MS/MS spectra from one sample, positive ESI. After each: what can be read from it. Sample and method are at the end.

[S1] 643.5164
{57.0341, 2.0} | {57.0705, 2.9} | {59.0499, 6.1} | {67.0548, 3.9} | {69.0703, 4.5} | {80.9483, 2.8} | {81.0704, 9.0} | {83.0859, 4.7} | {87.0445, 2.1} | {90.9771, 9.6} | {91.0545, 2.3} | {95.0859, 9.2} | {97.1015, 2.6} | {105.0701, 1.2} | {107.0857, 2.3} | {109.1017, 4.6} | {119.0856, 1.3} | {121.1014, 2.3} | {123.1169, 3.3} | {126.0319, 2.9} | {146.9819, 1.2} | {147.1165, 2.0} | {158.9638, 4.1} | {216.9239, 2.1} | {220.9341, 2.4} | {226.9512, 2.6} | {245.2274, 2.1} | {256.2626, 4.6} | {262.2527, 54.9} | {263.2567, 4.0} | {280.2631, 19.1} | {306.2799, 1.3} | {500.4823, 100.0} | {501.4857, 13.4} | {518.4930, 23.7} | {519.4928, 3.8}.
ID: Tentatively CCCCCCCCCC=CCCC=CC(O)C(COP(=O)(O)CCN)NC(=O)CCCCCCCCCCCCCCC or a related isomer (C36H71N2O5P, [M+H]+). Likely class: Sphingolipids. RT 70.3 min.
Fragment ions: 59.0499 C3H7O+; 69.0703 C5H9+; 81.0704 C6H9+; 83.0859 C6H11+; 95.0859 C7H11+; 109.1017 C8H13+; 262.2527 C18H32N+; 280.2631 C18H34NO+; 500.4823 C34H62NO+ (C2H10NO4P lost); 518.4930 C34H64NO2+ (C2H8NO3P lost)
Structure candidates for C36H71N2O5P [M+H]+, most likely first: CCCCCCCCCC=CCCC=CC(O)C(COP(=O)(O)CCN)NC(=O)CCCCCCCCCCCCCCC, p=0.28; none of these, p=0.72

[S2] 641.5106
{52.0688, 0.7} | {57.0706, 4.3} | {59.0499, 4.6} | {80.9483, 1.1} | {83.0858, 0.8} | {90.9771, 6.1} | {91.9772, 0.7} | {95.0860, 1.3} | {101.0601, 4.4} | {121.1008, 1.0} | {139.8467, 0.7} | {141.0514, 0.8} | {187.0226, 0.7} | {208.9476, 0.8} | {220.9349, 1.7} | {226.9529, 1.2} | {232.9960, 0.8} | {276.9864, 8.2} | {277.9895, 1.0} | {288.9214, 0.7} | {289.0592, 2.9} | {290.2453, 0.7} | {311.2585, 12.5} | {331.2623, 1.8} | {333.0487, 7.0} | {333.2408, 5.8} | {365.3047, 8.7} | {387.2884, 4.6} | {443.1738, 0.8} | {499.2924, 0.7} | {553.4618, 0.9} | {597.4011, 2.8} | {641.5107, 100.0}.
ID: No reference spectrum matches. Formula: undetermined. By mass alone: 101.0601 C5H9O2+, 95.0860 C7H11+, 83.0858 C6H11+, 59.0499 C3H7O+, 57.0706 C4H9+. RT 70.5 min.

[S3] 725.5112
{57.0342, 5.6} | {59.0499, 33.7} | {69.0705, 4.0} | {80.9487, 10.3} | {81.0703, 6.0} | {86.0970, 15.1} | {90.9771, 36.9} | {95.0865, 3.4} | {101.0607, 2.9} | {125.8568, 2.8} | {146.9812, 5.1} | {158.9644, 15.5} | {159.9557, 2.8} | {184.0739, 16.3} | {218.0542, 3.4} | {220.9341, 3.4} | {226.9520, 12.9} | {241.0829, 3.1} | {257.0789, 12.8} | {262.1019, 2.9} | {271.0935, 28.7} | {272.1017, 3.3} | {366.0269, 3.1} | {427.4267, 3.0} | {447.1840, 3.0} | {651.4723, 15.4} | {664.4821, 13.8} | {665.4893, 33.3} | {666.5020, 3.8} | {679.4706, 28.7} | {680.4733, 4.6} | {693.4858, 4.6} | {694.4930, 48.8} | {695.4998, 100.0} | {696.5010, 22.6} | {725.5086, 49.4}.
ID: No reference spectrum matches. Formula: undetermined. Losses from the precursor: C2H6O to 679.4706. By mass alone: 86.0970 C5H12N+, 81.0703 C6H9+, 59.0499 C3H7O+, 57.0342 C3H5O+. RT 70.4 min.

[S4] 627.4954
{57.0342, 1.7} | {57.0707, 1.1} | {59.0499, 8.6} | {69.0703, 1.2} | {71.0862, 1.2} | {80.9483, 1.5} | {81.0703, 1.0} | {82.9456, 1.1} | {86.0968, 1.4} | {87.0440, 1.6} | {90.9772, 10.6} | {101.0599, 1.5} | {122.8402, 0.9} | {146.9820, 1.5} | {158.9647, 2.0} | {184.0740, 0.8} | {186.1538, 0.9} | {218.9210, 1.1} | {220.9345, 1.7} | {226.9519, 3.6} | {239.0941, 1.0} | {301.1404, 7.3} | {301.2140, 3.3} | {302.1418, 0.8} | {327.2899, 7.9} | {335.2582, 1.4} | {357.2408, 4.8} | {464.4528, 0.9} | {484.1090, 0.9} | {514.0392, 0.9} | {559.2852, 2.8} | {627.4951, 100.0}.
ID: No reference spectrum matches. Formula: undetermined. By mass alone: 101.0599 C5H9O2+, 87.0440 C4H7O2+, 86.0968 C5H12N+, 81.0703 C6H9+, 71.0862 C5H11+, 69.0703 C5H9+, 59.0499 C3H7O+, 57.0707 C4H9+, 57.0342 C3H5O+. RT 70.4 min.

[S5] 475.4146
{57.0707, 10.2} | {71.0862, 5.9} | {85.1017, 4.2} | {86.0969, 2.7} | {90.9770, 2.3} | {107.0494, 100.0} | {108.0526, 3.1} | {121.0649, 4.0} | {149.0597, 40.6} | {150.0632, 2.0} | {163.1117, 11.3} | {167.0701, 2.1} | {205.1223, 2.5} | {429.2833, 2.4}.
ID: Tentatively octadecyl 3-(3-tert-butyl-4-hydroxyphenyl)propanoate, CCCCCCCCCCCCCCCCCCOC(=O)CCc1ccc(O)c(C(C)(C)C)c1 or a related isomer (C31H54O3, [M+H]+). Likely class: Fatty Acyls. RT 70.5 min.
Fragment ions: 57.0707 C4H9+; 71.0862 C5H11+; 85.1017 C6H13+; 107.0494 C7H7O+; 149.0597 C9H9O2+; 163.1117 C11H15O+
Structure candidates for C31H54O3 [M+H]+, most likely first: octadecyl 3-(3-tert-butyl-4-hydroxyphenyl)propanoate, CCCCCCCCCCCCCCCCCCOC(=O)CCc1ccc(O)c(C(C)(C)C)c1, p=0.17; tetradecyl 3-(3,5-ditert-butyl-4-hydroxyphenyl)propanoate, CCCCCCCCCCCCCCOC(=O)CCc1cc(C(C)(C)C)c(O)c(C(C)(C)C)c1, p=0.05; none of these, p=0.78

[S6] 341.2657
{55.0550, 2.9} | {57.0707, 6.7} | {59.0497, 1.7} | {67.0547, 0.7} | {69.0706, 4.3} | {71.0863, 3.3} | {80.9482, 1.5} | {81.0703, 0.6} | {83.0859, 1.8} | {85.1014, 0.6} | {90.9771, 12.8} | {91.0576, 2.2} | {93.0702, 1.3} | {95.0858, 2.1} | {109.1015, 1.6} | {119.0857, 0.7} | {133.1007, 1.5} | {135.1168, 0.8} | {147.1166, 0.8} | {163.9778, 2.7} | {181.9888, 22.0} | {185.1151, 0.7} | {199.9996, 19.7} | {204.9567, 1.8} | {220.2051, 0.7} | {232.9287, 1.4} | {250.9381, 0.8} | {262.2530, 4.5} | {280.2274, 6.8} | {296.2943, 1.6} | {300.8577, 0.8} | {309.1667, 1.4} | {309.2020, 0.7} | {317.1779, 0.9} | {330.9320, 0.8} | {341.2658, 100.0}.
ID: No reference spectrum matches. Formula: undetermined. By mass alone: 109.1015 C8H13+, 95.0858 C7H11+, 93.0702 C7H9+, 83.0859 C6H11+, 71.0863 C5H11+, 69.0706 C5H9+, 59.0497 C3H7O+, 55.0550 C4H7+. RT 70.4 min.

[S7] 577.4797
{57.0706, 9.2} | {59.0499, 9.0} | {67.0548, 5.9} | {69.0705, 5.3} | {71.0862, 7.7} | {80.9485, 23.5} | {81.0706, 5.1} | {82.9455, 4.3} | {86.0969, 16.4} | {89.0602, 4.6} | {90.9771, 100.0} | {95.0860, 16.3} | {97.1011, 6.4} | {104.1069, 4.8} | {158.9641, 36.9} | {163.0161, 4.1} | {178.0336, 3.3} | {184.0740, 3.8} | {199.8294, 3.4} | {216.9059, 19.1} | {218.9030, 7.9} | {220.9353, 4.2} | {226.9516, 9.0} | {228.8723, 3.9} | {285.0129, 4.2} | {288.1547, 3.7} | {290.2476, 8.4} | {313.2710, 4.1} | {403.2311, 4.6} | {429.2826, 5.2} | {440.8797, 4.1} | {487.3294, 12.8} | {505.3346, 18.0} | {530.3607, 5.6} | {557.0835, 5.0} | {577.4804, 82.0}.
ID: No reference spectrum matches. Formula: undetermined. By mass alone: 97.1011 C7H13+, 95.0860 C7H11+, 86.0969 C5H12N+, 81.0706 C6H9+, 71.0862 C5H11+, 69.0705 C5H9+, 67.0548 C5H7+, 59.0499 C3H7O+, 57.0706 C4H9+. RT 70.2 min.

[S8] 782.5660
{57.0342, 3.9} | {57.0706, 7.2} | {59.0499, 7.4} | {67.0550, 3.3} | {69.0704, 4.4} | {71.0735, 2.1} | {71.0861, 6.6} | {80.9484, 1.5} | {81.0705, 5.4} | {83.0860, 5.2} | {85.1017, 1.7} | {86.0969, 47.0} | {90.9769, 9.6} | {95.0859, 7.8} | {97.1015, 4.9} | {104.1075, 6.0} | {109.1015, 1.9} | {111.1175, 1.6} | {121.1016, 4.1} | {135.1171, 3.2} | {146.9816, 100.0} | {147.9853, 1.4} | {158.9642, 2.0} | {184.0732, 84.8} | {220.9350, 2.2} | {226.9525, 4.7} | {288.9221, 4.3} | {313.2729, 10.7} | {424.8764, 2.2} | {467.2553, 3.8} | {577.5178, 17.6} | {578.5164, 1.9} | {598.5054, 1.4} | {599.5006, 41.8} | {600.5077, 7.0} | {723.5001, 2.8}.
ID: Likely formula C42H82NO8P ([M+Na]+, ion C42H82NNaO8P+). RT 70.3 min.
Fragment ions: 57.0706 C4H9+; 59.0499 C3H7O+; 69.0704 C5H9+; 71.0861 C5H11+; 81.0705 C6H9+; 83.0860 C6H11+; 86.0969 C5H12N+; 95.0859 C7H11+; 97.1015 C7H13+; 104.1075 C5H14NO+; 121.1016 C9H13+; 146.9816 C2H5NaO4P+; 577.5178 C35H70NaO4+; 599.5006 C37H68NaO4+ (C5H14NO4P lost)

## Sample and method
Organism: Bathymodiolus azoricus
Mass spectrometer: Q Exactive
Preparation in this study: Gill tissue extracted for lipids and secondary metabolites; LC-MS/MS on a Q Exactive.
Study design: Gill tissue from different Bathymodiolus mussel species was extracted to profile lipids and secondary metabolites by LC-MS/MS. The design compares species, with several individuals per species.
Material: gill tissue
Title: Bathymodiolus comp
MassIVE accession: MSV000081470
